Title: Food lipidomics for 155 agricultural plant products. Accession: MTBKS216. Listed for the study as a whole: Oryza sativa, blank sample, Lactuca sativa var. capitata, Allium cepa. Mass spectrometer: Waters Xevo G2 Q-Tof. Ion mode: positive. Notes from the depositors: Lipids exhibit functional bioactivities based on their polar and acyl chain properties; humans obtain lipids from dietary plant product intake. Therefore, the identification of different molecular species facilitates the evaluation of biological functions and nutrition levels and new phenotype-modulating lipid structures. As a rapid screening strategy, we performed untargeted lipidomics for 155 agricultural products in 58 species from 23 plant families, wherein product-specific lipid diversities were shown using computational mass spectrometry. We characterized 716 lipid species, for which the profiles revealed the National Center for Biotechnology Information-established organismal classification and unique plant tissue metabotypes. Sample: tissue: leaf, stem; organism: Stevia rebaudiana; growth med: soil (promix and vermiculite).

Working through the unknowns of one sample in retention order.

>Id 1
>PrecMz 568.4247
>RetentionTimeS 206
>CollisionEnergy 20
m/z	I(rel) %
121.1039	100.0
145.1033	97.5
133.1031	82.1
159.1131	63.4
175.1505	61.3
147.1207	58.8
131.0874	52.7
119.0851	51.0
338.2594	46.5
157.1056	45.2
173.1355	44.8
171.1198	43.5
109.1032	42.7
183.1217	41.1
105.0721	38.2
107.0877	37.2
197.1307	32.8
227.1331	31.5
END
Best ion formula, uncertain: C40H55O2+. What was isolated is the M+1 isotope of that ion.

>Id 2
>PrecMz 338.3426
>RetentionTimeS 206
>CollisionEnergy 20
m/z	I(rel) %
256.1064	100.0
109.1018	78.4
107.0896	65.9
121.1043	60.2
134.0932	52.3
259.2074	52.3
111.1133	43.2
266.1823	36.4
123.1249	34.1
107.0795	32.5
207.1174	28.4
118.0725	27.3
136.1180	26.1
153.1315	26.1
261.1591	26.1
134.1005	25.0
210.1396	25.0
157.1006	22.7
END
Ion formula C22H44NO+; adduct and structure open. This scan alone may not settle the call. Some main peaks are unassigned, so the spectrum may be mixed.

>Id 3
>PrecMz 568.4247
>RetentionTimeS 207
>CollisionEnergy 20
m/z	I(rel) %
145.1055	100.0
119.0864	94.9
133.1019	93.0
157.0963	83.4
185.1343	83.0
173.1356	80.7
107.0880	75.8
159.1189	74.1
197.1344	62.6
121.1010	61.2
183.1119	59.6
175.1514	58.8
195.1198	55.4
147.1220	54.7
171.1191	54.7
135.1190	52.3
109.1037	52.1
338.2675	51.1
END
Best ion formula, uncertain: C40H55O2+. What was isolated is the M+1 isotope of that ion.

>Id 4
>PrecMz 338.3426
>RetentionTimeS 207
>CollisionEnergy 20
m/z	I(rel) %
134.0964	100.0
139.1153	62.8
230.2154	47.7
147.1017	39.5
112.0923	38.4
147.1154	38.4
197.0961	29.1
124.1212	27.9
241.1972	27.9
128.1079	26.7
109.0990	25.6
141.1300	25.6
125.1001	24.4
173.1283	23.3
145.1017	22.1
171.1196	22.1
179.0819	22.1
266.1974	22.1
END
Best ion formula, uncertain: C22H44NO+. This scan alone may not settle the call. Some main peaks are unassigned, so the spectrum may be mixed.

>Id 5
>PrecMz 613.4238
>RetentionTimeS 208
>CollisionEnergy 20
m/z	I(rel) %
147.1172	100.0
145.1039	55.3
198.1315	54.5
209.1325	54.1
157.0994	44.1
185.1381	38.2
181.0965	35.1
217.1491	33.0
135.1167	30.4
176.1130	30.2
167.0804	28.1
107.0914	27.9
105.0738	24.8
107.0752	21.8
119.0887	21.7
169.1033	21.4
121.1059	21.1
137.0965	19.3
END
Best ion formula, uncertain: C41H57O4+. Some main peaks are unassigned, so the spectrum may be mixed.

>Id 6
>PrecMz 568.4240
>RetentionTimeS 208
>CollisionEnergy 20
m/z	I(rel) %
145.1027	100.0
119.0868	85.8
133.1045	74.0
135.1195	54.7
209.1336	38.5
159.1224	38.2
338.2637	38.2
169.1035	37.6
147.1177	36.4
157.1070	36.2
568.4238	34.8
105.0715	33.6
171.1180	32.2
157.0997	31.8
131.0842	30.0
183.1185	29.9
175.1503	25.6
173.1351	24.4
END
Best ion formula, uncertain: C40H55O2+. What was isolated is the M+1 isotope of that ion.

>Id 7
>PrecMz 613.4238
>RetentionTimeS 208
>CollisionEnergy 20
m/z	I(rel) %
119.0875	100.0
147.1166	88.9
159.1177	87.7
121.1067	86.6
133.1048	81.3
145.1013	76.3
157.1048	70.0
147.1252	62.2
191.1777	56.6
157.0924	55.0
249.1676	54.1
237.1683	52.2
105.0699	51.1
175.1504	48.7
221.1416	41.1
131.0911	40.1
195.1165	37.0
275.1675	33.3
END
Best ion formula, uncertain: C41H57O4+. Some main peaks are unassigned, so the spectrum may be mixed.

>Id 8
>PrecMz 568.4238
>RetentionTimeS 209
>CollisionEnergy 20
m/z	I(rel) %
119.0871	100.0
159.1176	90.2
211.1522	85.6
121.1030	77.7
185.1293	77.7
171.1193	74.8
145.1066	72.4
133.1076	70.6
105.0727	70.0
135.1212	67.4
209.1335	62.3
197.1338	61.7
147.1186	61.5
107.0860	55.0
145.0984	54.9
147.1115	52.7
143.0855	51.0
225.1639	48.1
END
Best ion formula, uncertain: C40H55O2+. What was isolated is the M+1 isotope of that ion.

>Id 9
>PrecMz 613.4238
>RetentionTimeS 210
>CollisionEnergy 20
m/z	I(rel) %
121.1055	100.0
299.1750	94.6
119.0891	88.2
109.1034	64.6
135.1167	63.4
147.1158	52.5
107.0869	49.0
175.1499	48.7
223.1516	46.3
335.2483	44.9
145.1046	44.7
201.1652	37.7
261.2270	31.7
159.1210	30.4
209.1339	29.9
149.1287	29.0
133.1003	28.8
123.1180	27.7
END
Best ion formula, uncertain: C41H57O4+. This scan alone may not settle the call. Some main peaks are unassigned, so the spectrum may be mixed.

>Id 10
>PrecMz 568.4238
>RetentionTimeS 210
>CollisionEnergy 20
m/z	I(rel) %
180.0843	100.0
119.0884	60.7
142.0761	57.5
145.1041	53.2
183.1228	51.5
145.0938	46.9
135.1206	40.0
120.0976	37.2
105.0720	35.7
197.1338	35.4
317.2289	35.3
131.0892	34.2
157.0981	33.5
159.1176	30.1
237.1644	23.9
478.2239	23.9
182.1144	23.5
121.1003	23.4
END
Best ion formula, uncertain: C40H55O2+. What was isolated is the M+1 isotope of that ion.

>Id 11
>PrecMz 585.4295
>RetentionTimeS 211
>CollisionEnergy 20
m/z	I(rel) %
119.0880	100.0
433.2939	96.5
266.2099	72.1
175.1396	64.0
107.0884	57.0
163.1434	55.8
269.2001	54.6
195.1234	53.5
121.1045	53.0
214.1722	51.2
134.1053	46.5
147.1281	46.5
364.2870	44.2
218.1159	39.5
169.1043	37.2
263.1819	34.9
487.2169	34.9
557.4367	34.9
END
Mass differences fit CO to 557.4367. Formula: undetermined. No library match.

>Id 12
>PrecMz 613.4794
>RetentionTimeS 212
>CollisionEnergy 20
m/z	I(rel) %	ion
613.4792	100.0	C39H65O5+ (precursor)
335.2601	17.9	C21H35O3+
261.2198	17.2	C18H29O+
105.0713	14.6	C8H9+
187.1475	12.8	C14H19+
109.1035	12.5
121.1052	12.5
147.1167	12.4	C11H15+
119.0862	12.3	C9H11+
337.2759	11.6	C21H37O3+
159.1218	10.7
131.0845	10.6	C10H11+
595.4672	10.3	C39H63O4+ (H2O lost)
107.0886	9.9
163.1449	9.0
259.2137	9.0
149.1314	8.7	C11H17+
486.3670	8.2
END
Likely formula C39H64O5 ([M+H]+, ion C39H65O5+).

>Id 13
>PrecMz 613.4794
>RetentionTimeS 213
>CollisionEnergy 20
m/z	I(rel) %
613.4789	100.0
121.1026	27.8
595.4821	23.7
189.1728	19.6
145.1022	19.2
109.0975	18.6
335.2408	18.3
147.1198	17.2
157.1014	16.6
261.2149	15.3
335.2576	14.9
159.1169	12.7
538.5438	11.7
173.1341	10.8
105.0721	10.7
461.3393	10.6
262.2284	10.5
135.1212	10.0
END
Ion formula C39H65O5+; adduct and structure open. This scan alone may not settle the call.

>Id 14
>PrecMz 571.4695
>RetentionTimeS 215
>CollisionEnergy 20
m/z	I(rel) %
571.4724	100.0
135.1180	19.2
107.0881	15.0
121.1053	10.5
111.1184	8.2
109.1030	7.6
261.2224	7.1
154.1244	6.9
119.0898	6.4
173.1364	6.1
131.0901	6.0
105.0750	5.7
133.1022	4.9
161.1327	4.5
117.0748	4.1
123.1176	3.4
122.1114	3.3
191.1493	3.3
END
Best ion formula, uncertain: C37H63O4+. This scan alone may not settle the call.

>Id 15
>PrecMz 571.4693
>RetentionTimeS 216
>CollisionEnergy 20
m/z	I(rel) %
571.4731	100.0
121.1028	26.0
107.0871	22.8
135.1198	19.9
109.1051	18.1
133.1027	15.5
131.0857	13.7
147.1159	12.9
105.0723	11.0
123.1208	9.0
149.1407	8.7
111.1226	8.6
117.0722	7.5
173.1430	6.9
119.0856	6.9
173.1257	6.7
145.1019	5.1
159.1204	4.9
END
Best ion formula, uncertain: C37H63O4+. This scan alone may not settle the call.

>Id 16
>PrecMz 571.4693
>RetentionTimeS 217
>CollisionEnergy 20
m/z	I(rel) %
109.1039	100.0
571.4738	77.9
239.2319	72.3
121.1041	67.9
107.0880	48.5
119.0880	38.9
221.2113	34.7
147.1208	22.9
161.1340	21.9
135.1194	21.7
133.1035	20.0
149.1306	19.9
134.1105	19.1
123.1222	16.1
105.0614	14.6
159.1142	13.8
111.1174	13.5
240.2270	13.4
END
Best ion formula, uncertain: C37H63O4+. This scan alone may not settle the call. Some main peaks are unassigned, so the spectrum may be mixed.

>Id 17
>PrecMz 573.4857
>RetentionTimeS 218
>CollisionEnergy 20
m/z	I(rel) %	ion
573.4822	100.0	C37H65O4+ (precursor)
109.1019	13.1	C8H13+
107.0872	10.1	C8H11+
147.1178	8.9	C11H15+
121.1009	8.2
105.0731	6.5
135.1168	6.4	C10H15+
119.0888	6.1
239.2419	5.6
207.1737	3.9	C14H23O+
133.1022	3.4	C10H13+
149.1362	2.9
137.1382	2.9
131.0934	2.8
111.1155	2.5	C8H15+
161.1370	2.4
123.1225	2.3
145.1036	2.3
END
Best ion formula, uncertain: C37H65O4+. This scan alone may not settle the call.

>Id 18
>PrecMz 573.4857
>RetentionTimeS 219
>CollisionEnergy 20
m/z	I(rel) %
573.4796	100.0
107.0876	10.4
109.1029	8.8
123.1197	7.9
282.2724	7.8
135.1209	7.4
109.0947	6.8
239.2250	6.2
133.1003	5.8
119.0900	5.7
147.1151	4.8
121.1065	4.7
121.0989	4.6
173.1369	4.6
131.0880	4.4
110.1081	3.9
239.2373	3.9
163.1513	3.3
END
Fragments with one fitting formula: 109.1029 C8H13+. Formula: undetermined. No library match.

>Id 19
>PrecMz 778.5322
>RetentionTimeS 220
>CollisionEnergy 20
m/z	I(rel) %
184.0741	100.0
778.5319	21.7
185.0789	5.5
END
Likely formula C44H76NO8P ([M+H]+, ion C44H77NO8P+). Likely class: Glycerophospholipids.

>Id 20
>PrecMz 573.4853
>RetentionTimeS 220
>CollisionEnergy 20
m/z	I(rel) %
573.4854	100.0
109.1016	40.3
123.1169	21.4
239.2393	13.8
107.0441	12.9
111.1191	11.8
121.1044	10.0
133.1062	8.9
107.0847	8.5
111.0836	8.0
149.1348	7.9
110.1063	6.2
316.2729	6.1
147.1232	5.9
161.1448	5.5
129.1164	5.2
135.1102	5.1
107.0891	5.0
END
Best ion formula, uncertain: C37H65O4+. This scan alone may not settle the call.

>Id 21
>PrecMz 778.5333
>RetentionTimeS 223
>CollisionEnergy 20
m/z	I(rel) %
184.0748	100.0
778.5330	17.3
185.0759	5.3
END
Likely formula C44H76NO8P ([M+H]+, ion C44H77NO8P+). Likely class: Glycerophospholipids.

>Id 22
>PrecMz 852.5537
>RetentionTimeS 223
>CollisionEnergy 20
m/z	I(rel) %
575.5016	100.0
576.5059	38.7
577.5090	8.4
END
Best ion formula, uncertain: C43H83NO13P+.

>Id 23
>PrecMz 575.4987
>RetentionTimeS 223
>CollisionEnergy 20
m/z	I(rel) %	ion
575.5012	100.0
109.1011	17.8	C8H13+
123.1177	8.9	C9H15+
573.4954	7.9
107.0868	6.4	C8H11+
121.1047	6.0
135.1206	5.4
123.1084	4.6
139.1425	4.5
263.2352	4.3	C18H31O+
245.2255	4.2	C18H29+
246.2307	3.9
137.1323	3.6	C10H17+
119.0821	3.2
109.1093	2.8
319.2616	2.7	C21H35O2+
126.1418	2.7
239.2431	2.5
END
Best ion formula, uncertain: C37H67O4+. This scan alone may not settle the call.
Chance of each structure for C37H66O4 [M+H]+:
  Montecristin, CCCCCCCCCCCCC=CCCC=CCCC(O)C(O)CCCCCCCCCCC1=CC(C)OC1=O 0.10
  none of these 0.90

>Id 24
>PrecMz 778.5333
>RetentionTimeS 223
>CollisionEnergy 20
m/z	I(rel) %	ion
184.0736	100.0	C5H15NO4P+
778.5377	16.2	C44H77NO8P+ (precursor)
185.0760	4.3
END
Likely formula C44H76NO8P ([M+H]+, ion C44H77NO8P+).

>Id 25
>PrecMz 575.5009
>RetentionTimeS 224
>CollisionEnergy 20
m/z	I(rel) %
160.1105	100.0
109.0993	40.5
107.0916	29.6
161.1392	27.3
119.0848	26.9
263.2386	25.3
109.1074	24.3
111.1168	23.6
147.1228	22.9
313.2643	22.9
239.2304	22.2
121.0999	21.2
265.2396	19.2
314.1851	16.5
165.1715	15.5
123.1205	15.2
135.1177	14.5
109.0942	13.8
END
Best ion formula, uncertain: C37H67O4+. This scan alone may not settle the call.
